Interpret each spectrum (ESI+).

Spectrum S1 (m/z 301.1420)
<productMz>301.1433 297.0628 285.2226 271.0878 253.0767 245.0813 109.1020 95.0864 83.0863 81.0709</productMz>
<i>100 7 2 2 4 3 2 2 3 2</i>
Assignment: Likely formula C16H22O4 ([M+Na]+, ion C16H22NaO4+). Observed at 6.6 min.

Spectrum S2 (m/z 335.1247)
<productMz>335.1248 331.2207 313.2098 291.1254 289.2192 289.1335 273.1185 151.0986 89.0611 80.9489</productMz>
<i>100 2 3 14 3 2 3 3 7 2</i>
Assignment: Ion formula C19H20NaO4+; adduct and structure open. This ion alone may not settle the call. Observed at 6.6 min.

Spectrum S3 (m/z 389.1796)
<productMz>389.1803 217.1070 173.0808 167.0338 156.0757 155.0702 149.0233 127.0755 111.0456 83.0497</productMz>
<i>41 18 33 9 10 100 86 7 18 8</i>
<ann>"C18H29O9+ precursor" "C10H17O5+" "C8H13O4+" "C8H7O4+" "" "C8H11O3+" "C8H5O3+" "C7H11O2+" "C6H7O2+" "C5H7O+"</ann>
Assignment: [M+H]+ of C18H28O9; best candidate, uncertain: 1,4,7,14,17-pentaoxacyclotricosane-8,13,18,23-tetrone, O=C1CCCCC(=O)OCCOC(=O)CCCCC(=O)OCCOCCO1. Observed at 6.6 min.
Possible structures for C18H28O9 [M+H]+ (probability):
- 1,4,7,14,17-pentaoxacyclotricosane-8,13,18,23-tetrone, O=C1CCCCC(=O)OCCOC(=O)CCCCC(=O)OCCOCCO1 65%
- none of these 35%

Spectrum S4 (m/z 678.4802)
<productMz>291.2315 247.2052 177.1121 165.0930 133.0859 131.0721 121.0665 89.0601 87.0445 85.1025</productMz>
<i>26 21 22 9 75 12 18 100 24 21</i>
<ann>"C19H31O2+" "C17H27O+" "C8H17O4+" "C10H13O2+" "C6H13O3+" "C6H11O3+" "C8H9O+" "C4H9O2+" "C4H7O2+" "C6H13+"</ann>
Assignment: Tentatively CCCCCCCCCc1ccc(OCCOCCOCCOCCOCCOCCOCCOCCOCCOCCO)cc1 or a related isomer (C35H64O11, [M+NH4]+). Likely class: Phenol ethers. Observed at 6.6 min.
Possible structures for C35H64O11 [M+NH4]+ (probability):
- CCCCCCCCCc1ccc(OCCOCCOCCOCCOCCOCCOCCOCCOCCOCCO)cc1 18%
- CCCCCCC(C)(C)c1ccc(OCCOCCOCCOCCOCCOCCOCCOCCOCCOCCO)cc1 14%
- CC(C)CC(C)CC(C)c1ccc(OCCOCCOCCOCCOCCOCCOCCOCCOCCOCCO)cc1 6%
- none of these 62%

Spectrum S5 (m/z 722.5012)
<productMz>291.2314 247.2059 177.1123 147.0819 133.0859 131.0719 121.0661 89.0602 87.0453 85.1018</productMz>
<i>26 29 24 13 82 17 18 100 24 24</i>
<ann>"C19H31O2+" "C17H27O+" "C8H17O4+" "C10H11O+" "C6H13O3+" "C6H11O3+" "C8H9O+" "C4H9O2+" "C4H7O2+" "C6H13+"</ann>
Assignment: Tentatively CCCCCCCCCc1ccc(OCCOCCOCCOCCOCCOCCOCCOCCOCCOCCOCCO)cc1 or a related isomer (C37H68O12, [M+NH4]+). Likely class: Phenol ethers. Observed at 6.6 min.
Possible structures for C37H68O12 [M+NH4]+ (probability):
- CCCCCCCCCc1ccc(OCCOCCOCCOCCOCCOCCOCCOCCOCCOCCOCCO)cc1 37%
- CCCCCCC(C)(C)c1ccc(OCCOCCOCCOCCOCCOCCOCCOCCOCCOCCOCCO)cc1 11%
- CCC(C)CCC(CC)c1ccc(OCCOCCOCCOCCOCCOCCOCCOCCOCCOCCOCCO)cc1 6%
- none of these 46%

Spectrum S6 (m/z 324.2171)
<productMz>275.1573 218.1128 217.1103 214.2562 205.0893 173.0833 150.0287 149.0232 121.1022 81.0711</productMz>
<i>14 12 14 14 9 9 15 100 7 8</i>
<ann>"" "" "" "" "" "C8H13O4+" "" "C8H5O3+" "C9H13+" "C6H9+"</ann>
Assignment: Ion formula probably C18H30NO4+. Likely class: Benzene and substituted derivatives. Observed at 6.6 min.

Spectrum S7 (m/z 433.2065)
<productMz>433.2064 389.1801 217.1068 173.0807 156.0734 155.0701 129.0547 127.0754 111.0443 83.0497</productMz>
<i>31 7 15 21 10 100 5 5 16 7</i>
<ann>"C20H33O10+ precursor" "C18H29O9+" "C10H17O5+" "C8H13O4+" "" "C8H11O3+" "C6H9O3+" "C7H11O2+" "C6H7O2+" "C5H7O+"</ann>
Assignment: [M+H]+ of C20H32O10; best candidate, uncertain: 1,4,7,14,17,20-hexaoxacyclohexacosane-8,13,21,26-tetrone, O=C1CCCCC(=O)OCCOCCOC(=O)CCCCC(=O)OCCOCCO1. Likely class: Carboxylic acids and derivatives. Observed at 6.6 min.
Possible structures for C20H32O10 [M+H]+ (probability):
- 1,4,7,14,17,20-hexaoxacyclohexacosane-8,13,21,26-tetrone, O=C1CCCCC(=O)OCCOCCOC(=O)CCCCC(=O)OCCOCCO1 67%
- none of these 33%

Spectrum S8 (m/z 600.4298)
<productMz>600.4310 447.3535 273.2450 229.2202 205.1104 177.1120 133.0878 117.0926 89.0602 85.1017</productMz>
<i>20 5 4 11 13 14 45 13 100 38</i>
<ann>"C29H62NO11+ precursor" "" "C16H33O3+" "" "" "C8H17O4+" "C6H13O3+" "C6H13O2+" "C4H9O2+" "C6H13+"</ann>
Assignment: Ion formula probably C29H62NO11+. A better scan would help confirm this. Observed at 6.7 min.

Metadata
Species: Homo sapiens
Mass spectrometer: Q Exactive
Study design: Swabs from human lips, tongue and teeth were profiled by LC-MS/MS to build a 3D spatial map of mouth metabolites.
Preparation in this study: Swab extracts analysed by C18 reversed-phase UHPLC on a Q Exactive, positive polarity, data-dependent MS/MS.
Method: C18 RP-UHPLC, Q Exactive, positive mode
Material: mouth swab
Data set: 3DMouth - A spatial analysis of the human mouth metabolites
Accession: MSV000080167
